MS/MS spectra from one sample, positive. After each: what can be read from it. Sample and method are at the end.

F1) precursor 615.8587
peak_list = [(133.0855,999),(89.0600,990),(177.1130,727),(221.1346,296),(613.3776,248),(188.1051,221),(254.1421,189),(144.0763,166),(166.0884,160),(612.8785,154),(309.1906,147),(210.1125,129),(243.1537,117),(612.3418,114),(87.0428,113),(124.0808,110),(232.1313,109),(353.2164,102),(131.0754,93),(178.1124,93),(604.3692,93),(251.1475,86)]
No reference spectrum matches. No formula scored well. By mass alone: 144.0763 C5H10N3O2+, 89.0600 C4H9O2+. RT = 3.6 min

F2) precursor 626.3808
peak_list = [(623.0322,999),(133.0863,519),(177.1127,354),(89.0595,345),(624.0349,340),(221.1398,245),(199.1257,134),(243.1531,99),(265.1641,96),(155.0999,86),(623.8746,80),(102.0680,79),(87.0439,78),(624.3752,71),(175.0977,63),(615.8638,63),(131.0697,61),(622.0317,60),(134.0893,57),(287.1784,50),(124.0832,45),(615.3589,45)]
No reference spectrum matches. No formula scored well. By mass alone: 89.0595 C4H9O2+, 87.0439 C4H7O2+. RT = 3.6 min

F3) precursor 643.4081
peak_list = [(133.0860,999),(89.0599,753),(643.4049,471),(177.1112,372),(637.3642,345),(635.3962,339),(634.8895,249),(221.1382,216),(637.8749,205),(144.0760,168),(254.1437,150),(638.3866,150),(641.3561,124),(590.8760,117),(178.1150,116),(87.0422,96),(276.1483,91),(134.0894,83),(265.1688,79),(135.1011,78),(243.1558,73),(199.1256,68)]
Best ion formula, uncertain: C34H59O11+. A better scan would help confirm this. Confidence 0.73. RT = 3.6 min.
Fragment ions: 643.4049: precursor; 221.1382: C10H21O5+; 135.1011: C6H15O3+; 89.0599: C4H9O2+

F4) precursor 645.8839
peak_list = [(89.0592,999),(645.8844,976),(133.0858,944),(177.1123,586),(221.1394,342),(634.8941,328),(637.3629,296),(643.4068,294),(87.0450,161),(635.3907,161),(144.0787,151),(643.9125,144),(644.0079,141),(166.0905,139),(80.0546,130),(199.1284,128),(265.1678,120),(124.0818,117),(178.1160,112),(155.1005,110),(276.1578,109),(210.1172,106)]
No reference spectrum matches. No formula scored well. By mass alone: 89.0592 C4H9O2+. RT = 3.6 min

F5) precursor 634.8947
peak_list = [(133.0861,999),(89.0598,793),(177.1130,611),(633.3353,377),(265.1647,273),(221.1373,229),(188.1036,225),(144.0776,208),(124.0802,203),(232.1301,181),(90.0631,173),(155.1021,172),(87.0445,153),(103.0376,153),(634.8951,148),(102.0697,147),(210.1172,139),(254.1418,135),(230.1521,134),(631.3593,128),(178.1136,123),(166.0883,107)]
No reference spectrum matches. No formula scored well. By mass alone: 89.0598 C4H9O2+, 87.0445 C4H7O2+. RT = 3.6 min

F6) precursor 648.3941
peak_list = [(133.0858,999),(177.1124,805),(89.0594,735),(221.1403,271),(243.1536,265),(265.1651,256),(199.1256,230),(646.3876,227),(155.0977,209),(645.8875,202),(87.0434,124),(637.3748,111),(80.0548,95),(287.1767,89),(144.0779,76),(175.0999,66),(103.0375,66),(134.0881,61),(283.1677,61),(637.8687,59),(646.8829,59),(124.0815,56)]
Best ion formula, uncertain: C32H58NO12+. A better scan would help confirm this. Confidence 0.76. RT = 3.7 min.
Fragment ions: 265.1651: C12H25O6+; 221.1403: C13H19NO2+•; 89.0594: C4H9O2+; 87.0434: C4H7O2+

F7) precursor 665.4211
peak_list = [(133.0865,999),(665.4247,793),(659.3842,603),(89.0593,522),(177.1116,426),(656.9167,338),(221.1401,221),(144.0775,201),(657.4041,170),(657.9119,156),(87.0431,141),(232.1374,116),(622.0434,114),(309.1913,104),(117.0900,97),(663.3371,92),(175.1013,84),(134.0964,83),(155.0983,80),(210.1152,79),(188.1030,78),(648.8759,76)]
Best ion formula, uncertain: C32H61N2O12+. This ion alone may not settle the call. Confidence 0.70. RT = 3.7 min.
Fragment ions: 665.4247: precursor; 309.1913: C14H29O7+; 134.0964: C9H12N+; 89.0593: C4H9O2+; 87.0431: C4H7O2+

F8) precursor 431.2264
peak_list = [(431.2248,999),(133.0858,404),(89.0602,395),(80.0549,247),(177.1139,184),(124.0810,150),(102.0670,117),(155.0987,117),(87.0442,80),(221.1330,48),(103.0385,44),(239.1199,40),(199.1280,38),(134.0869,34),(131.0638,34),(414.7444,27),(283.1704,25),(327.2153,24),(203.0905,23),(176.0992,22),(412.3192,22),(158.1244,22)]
C19H36NaO9+; most likely C19H36O9 as [M+Na]+. No structure assigned. This ion alone may not settle the call. Confidence 0.85. RT = 3.7 min.
Fragment ions: 431.2248: precursor; 327.2153: C16H32NaO5+; 221.1330: C17H17+; 203.0905: C9H15O5+; 103.0385: C4H7O3+; 89.0602: C4H9O2+; 87.0442: C4H7O2+

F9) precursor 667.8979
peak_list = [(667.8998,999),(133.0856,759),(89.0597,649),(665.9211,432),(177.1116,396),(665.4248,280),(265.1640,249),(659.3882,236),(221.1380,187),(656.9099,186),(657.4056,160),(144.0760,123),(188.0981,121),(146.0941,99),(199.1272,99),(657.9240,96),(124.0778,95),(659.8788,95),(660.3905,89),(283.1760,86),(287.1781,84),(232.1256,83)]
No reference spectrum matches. No formula scored well. By mass alone: 89.0597 C4H9O2+. RT = 3.7 min

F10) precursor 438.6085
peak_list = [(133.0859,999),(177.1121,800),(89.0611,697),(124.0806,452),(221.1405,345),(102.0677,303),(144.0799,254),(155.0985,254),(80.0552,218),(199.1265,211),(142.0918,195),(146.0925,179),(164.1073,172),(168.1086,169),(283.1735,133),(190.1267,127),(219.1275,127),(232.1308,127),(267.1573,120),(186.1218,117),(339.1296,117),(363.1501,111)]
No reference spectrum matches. No formula scored well. By mass alone: 164.1073 C10H14NO+, 146.0925 C5H12N3O2+. RT = 3.7 min

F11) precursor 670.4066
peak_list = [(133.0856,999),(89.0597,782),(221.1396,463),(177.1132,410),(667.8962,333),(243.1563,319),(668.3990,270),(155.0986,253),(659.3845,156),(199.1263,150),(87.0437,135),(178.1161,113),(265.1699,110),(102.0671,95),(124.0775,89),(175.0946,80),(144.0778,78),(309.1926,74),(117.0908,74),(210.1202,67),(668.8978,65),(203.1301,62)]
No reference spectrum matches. No formula scored well. By mass alone: 117.0908 C6H13O2+, 89.0597 C4H9O2+, 87.0437 C4H7O2+. RT = 3.7 min

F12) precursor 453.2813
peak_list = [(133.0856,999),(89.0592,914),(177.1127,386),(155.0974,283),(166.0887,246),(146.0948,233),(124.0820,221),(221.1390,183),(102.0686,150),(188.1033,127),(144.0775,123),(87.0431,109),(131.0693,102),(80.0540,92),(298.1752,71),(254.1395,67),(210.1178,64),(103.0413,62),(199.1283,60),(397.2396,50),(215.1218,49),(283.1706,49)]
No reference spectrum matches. No formula scored well. By mass alone: 89.0592 C4H9O2+. RT = 3.7 min

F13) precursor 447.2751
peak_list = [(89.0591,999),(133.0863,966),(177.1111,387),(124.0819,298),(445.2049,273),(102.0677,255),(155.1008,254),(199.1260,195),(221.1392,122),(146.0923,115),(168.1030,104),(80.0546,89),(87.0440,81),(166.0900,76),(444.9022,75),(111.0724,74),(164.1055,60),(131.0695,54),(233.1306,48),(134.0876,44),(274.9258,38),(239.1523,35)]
Best ion formula, uncertain: C26H39O6+. This ion alone may not settle the call. Confidence 0.70. RT = 3.7 min.
Fragment ions: 131.0695: C6H11O3+; 87.0440: C4H7O2+

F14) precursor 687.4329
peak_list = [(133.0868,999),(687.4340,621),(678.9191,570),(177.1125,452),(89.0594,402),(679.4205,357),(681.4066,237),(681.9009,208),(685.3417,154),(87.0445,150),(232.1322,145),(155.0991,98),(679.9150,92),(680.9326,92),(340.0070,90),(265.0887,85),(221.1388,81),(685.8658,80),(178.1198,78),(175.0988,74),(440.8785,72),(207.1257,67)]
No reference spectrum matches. No formula scored well. By mass alone: 89.0594 C4H9O2+, 87.0445 C4H7O2+. RT = 3.7 min

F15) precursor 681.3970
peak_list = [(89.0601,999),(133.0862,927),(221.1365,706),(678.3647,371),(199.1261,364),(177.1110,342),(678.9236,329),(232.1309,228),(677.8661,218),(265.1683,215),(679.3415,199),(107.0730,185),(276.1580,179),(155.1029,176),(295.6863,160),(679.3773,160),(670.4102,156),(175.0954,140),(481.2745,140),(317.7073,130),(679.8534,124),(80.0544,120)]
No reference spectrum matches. No formula scored well. By mass alone: 89.0601 C4H9O2+. RT = 3.7 min

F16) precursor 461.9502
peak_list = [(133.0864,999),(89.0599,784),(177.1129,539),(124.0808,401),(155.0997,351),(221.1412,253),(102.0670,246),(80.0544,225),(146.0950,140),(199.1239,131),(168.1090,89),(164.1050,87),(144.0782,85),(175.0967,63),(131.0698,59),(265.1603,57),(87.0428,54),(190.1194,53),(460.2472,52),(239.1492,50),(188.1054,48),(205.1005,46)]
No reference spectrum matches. No formula scored well. By mass alone: 131.0698 C6H11O3+, 89.0599 C4H9O2+. RT = 3.7 min

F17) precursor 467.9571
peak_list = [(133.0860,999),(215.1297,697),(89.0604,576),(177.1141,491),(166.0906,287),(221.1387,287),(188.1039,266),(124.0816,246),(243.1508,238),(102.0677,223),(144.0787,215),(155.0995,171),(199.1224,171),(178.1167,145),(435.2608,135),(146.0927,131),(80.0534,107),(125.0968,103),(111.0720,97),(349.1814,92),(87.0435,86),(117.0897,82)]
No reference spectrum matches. No formula scored well. By mass alone: 146.0927 C5H12N3O2+, 87.0435 C4H7O2+. RT = 3.7 min

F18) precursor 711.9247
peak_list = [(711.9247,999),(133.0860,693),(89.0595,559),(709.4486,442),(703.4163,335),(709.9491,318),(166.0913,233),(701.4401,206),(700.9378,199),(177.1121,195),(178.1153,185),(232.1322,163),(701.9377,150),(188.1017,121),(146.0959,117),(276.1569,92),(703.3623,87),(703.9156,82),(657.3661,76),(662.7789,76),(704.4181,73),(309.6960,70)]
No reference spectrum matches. No formula scored well. By mass alone: 89.0595 C4H9O2+. RT = 3.7 min

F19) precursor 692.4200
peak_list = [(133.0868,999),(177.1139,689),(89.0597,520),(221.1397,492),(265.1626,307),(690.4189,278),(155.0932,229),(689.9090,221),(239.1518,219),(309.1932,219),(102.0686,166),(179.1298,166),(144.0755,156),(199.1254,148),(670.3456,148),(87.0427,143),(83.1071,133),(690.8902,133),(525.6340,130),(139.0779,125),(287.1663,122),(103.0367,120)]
Best ion formula, uncertain: C34H62NO13+. A better scan would help confirm this. Confidence 0.88. RT = 3.7 min.
Fragment ions: 309.1932: C17H27NO4+•; 287.1663: C21H21N+•; 239.1518: C13H21NO3+•; 179.1298: C11H17NO+•; 89.0597: C4H9O2+

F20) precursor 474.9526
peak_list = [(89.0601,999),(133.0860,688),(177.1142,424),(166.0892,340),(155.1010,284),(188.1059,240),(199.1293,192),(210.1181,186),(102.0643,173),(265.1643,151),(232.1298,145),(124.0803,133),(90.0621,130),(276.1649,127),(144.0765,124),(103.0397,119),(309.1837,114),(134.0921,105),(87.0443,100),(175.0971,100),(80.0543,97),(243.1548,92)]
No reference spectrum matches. No formula scored well. By mass alone: 144.0765 C5H10N3O2+, 89.0601 C4H9O2+, 87.0443 C4H7O2+. RT = 3.7 min

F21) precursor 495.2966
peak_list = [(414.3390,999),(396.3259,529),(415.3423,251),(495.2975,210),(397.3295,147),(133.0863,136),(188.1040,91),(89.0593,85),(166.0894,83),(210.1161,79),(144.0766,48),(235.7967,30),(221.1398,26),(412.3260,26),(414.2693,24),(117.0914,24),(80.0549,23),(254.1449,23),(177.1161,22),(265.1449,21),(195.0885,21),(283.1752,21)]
Best ion formula, uncertain: C28H39N4O4+. The call may need more than this one scan. Much of the strong signal is not assigned to this ion. RT = 3.7 min

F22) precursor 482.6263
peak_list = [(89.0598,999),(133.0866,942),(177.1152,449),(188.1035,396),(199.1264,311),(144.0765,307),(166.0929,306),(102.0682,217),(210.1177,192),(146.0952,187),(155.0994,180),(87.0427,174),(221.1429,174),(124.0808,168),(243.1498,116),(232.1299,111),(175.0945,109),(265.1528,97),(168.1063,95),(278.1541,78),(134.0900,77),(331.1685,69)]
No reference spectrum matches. No formula scored well. By mass alone: 144.0765 C5H10N3O2+, 89.0598 C4H9O2+. RT = 3.7 min

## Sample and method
Organism or sample type: Homo sapiens
Mass spectrometer: maXis impact HD
Study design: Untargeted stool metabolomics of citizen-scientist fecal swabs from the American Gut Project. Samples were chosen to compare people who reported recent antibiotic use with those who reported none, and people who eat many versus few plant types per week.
Extract: 90% ethanol-water
Method: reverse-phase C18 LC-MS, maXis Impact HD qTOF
Material: stool (fecal swab)
Title: American Gut Phase 1 - Metabolomics
